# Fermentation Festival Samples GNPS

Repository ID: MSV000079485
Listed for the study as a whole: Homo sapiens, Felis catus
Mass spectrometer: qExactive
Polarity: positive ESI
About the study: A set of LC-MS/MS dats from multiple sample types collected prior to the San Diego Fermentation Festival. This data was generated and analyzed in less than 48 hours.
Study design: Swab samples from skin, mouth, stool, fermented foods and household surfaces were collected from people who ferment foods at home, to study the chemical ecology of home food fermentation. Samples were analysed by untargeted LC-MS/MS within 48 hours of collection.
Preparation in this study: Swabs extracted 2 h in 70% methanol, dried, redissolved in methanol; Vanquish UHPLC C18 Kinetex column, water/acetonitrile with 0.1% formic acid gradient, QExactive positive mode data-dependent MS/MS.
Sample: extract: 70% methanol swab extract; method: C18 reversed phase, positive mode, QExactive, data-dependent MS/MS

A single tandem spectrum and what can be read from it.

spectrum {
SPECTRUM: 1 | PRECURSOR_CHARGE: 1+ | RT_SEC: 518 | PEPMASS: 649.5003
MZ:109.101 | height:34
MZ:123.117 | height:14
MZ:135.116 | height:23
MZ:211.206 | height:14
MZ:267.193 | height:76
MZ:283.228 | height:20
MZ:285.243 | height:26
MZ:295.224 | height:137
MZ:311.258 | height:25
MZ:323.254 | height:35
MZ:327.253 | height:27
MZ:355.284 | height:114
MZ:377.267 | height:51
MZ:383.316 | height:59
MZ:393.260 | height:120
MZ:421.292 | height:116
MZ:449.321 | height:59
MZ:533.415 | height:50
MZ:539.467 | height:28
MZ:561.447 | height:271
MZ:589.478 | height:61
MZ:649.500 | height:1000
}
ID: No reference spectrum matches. No confident formula. Low-mass fragments fit 135.116 C10H15+, 123.117 C9H15+, 109.101 C8H13+.
